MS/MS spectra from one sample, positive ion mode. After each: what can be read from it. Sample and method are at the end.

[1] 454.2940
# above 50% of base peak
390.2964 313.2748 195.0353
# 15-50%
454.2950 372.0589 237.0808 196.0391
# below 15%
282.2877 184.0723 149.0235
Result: Ion formula probably C21H45NO7P+. tR 96 s.

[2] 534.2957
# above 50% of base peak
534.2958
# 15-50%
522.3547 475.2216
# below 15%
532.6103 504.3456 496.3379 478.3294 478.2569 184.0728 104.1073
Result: Ion formula probably C24H50KNO7P+. tR 96 s.
Peak assignments: m/z 104.1073 C5H14NO+; m/z 475.2216 C21H41KO7P+ (loss of C3H9N); m/z 478.3294 C24H49NO6P+ (loss of HKO); m/z 534.2958 C24H50KNO7P+ precursor

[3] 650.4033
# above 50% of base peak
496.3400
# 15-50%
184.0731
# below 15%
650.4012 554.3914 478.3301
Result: A weak lead: PC 24:2;O2, C32H60NO10P, [M+H]+. tR 97 s.
Peak assignments: m/z 184.0731 C5H15NO4P+; m/z 478.3301 C24H49NO6P+; m/z 650.4012 C32H61NO10P+ precursor

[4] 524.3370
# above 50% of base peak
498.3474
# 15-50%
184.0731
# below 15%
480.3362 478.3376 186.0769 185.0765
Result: Ion formula probably C25H51NO8P+. Some main peaks are unassigned, so the spectrum may be mixed. tR 99 s.

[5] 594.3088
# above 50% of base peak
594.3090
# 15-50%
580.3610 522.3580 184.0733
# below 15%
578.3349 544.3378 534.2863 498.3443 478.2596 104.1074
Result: Losses from the precursor: C2H4O2 to 534.2863. Fragments with one fitting formula: 104.1074 C5H14NO+. No confident formula. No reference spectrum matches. tR 99 s.

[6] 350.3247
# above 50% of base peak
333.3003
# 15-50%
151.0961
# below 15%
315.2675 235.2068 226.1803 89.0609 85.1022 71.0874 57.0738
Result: Tentatively 2-[2-(2-tridecoxyethoxy)ethoxy]ethanol, CCCCCCCCCCCCCOCCOCCOCCO or a related isomer (C19H40O4, [M+NH4]+). tR 108 s.
Peak assignments: m/z 151.0961 C6H15O4+; m/z 333.3003 C19H41O4+ (loss of NH3)
Possible structures for C19H40O4 [M+NH4]+ (probability): 2-[2-(2-tridecoxyethoxy)ethoxy]ethanol, CCCCCCCCCCCCCOCCOCCOCCO: 0.35; 2-[2-[2-(11-methyldodecoxy)ethoxy]ethoxy]ethanol, CC(C)CCCCCCCCCCOCCOCCOCCO: 0.05; something else: 0.60

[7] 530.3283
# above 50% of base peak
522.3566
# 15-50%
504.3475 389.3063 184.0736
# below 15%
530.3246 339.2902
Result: Ion formula probably C27H49NO7P+. A better scan would help confirm this. Some main peaks are unassigned, so the spectrum may be mixed. tR 110 s.

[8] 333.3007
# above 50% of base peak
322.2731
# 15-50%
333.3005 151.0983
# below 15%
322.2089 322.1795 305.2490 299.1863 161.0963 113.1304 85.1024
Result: Composition C19H41O4+; not identified further. A better scan would help confirm this. Some main peaks are unassigned, so the spectrum may be mixed. tR 111 s.

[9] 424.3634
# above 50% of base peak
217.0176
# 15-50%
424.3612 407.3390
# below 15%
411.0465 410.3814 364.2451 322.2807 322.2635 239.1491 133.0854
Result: Ion formula probably C22H50NO6+. tR 111 s.

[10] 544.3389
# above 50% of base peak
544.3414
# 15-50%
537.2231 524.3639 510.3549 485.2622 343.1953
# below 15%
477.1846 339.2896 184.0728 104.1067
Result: Ion formula probably C26H52NNaO7P+. tR 112 s.

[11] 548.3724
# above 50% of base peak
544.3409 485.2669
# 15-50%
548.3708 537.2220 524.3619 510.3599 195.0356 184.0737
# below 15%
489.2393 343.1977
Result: Ion formula probably C28H55NO7P+. Some main peaks are unassigned, so the spectrum may be mixed. tR 112 s.

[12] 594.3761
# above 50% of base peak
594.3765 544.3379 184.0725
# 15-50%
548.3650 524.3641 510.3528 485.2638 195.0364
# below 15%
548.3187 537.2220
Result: Ion formula probably C29H57NO9P+. tR 112 s.
Peak assignments: m/z 184.0725 C5H15NO4P+; m/z 510.3528 C25H53NO7P+ (loss of C4H4O2); m/z 544.3379 C28H51NO7P+ (loss of CH6O2); m/z 594.3765 C29H57NO9P+ precursor

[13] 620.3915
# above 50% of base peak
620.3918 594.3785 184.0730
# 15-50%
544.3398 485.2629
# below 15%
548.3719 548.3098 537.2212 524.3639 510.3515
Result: Ion formula probably C31H59NO9P+. tR 112 s.
Peak assignments: m/z 184.0730 C5H15NO4P+; m/z 524.3639 C30H53O5P+•; m/z 544.3398 C28H51NO7P+ (loss of C3H8O2); m/z 548.3719 C28H55NO7P+ (loss of C3H4O2); m/z 594.3785 C29H57NO9P+ (loss of C2H2); m/z 620.3918 C31H59NO9P+ precursor

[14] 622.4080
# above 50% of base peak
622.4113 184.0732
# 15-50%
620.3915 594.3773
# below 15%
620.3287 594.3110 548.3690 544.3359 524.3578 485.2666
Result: A weak lead: PC 23:1;O, C31H60NO9P, [M+H]+. tR 112 s.
Peak assignments: m/z 184.0732 C5H15NO4P+; m/z 548.3690 C28H55NO7P+ (loss of C3H6O2); m/z 594.3773 C29H57NO9P+ (loss of C2H4); m/z 622.4113 C31H61NO9P+ precursor

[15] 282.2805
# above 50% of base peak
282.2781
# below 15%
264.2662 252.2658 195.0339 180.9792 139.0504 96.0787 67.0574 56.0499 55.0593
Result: Composition C18H36NO+; not identified further. tR 113 s.

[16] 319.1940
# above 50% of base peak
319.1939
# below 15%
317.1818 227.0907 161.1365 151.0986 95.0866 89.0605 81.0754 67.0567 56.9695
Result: Fragments with one fitting formula: 95.0866 C7H11+, 89.0605 C4H9O2+. No confident formula. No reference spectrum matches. tR 116 s.

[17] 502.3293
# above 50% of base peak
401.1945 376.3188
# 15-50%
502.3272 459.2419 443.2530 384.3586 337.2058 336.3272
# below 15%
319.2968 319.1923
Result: Formula candidates: C28H44N3O5+ (72% of fragment height). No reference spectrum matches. tR 116 s.

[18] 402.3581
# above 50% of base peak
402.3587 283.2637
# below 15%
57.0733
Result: Ion formula probably C23H48NO4+. tR 118 s.
Peak assignments: m/z 283.2637 C18H35O2+; m/z 402.3587 C23H48NO4+ precursor

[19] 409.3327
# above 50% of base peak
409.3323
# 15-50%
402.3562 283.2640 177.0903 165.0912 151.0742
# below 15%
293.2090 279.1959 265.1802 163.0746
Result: No confident formula. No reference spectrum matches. tR 118 s.

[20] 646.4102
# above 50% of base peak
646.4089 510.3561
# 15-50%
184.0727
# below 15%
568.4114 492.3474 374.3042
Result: A weak lead: PS O-27:3, C33H60NO9P, [M+H]+. A better scan would help confirm this. tR 120 s.
Peak assignments: m/z 184.0727 C5H15NO4P+; m/z 568.4114 C32H59NO5P+ (loss of CH2O4); m/z 646.4089 C33H61NO9P+ precursor

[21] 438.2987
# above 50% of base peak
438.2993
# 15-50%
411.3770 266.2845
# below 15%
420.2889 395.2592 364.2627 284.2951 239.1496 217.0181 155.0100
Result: Likely the lipid LPE O-16:1 (C21H44NO6P, [M+H]+). tR 121 s.
Peak assignments: m/z 155.0100 C3H8O5P+; m/z 266.2845 C18H36N+; m/z 284.2951 C18H38NO+; m/z 364.2627 C18H39NO4P+ (loss of C3H6O2); m/z 420.2889 C21H43NO5P+ (loss of H2O); m/z 438.2993 C21H45NO6P+ precursor

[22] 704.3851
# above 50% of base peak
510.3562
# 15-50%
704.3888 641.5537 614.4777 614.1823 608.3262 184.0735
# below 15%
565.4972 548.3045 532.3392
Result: Formula candidates: C34H58NO14+ (62% of fragment height). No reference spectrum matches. tR 122 s.

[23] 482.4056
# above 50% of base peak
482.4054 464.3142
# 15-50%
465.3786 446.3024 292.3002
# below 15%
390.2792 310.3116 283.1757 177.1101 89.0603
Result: Ion formula probably C25H56NO7+. Some main peaks are unassigned, so the spectrum may be mixed. tR 132 s.

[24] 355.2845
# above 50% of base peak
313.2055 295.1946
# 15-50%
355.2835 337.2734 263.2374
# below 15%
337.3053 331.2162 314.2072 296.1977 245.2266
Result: Ion formula probably C21H39O4+. Some main peaks are unassigned, so the spectrum may be mixed. tR 134 s.

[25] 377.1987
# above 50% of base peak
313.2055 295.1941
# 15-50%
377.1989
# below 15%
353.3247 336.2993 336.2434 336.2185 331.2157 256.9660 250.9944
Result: Formula candidates: C20H30N2O3P+ (48% of fragment height). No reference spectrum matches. tR 136 s.

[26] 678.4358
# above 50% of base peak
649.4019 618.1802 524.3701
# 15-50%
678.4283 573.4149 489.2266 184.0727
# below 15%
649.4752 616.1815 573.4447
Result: Ion formula probably C34H65NO10P+. tR 138 s.

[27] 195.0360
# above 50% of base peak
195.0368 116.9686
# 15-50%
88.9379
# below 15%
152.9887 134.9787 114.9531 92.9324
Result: Reads as inorganic or metal-containing ion. tR 138 s.

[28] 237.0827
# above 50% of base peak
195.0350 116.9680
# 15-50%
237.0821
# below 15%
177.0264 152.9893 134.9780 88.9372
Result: Likely calcium adduct ion: CaC8H21O3S+. tR 141 s.

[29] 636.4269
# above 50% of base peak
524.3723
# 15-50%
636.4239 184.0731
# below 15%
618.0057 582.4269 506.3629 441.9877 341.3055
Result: Formula candidates: C39H58NO6+ (86% of fragment height); C32H63NO9P+ (86% of fragment height). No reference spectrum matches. tR 145 s.

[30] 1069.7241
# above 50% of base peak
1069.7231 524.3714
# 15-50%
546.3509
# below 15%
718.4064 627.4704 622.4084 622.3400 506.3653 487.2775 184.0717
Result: Ion formula probably C52H108N2NaO14P2+. This ion alone may not settle the call. tR 148 s.

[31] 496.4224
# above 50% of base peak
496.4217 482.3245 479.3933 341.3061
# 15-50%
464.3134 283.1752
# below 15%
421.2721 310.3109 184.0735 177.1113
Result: Composition C26H58NO7+; not identified further. A better scan would help confirm this. Some main peaks are unassigned, so the spectrum may be mixed. tR 154 s.

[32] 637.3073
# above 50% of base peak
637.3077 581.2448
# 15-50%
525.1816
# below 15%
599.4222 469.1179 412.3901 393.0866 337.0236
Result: Ion formula probably C33H51O8P2+. This ion alone may not settle the call. tR 159 s.
Peak assignments: m/z 337.0236 C11H15O8P2+; m/z 393.0866 C15H23O8P2+; m/z 469.1179 C21H27O8P2+; m/z 525.1816 C25H35O8P2+; m/z 581.2448 C29H43O8P2+ (loss of C4H8); m/z 637.3077 C33H51O8P2+ precursor

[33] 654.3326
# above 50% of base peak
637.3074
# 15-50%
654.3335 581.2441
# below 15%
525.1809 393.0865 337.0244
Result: Tentatively CC(C)(C)c1ccc(OP2(=O)OCC3(CO2)COP(=O)(Oc2ccc(C(C)(C)C)cc2C(C)(C)C)OC3)c(C(C)(C)C)c1 (C33H50O8P2, [M+NH4]+). tR 159 s.
Peak assignments: m/z 525.1809 C25H35O8P2+; m/z 581.2441 C29H43O8P2+ (loss of C4H11N); m/z 637.3074 C33H51O8P2+ (loss of NH3); m/z 654.3335 C33H54NO8P2+ precursor
Possible structures for C33H50O8P2 [M+NH4]+ (probability): CC(C)(C)c1ccc(OP2(=O)OCC3(CO2)COP(=O)(Oc2ccc(C(C)(C)C)cc2C(C)(C)C)OC3)c(C(C)(C)C)c1: 0.63; something else: 0.37

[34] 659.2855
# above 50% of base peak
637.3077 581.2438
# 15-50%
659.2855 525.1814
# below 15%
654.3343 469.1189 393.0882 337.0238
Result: Ion formula probably C33H50NaO8P2+. tR 160 s.

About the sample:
Sample origin: Rattus norvegicus
Preparation in this study: Lipid extraction from supraspinatus muscle.
Time: 30 days after surgery
Health: rotator cuff tear
Setting: right shoulder
Material: supraspinatus muscle
Title: Metabolomics Workbench ST000666 - GNPS - Rat Rotator Cuff Lipidomics
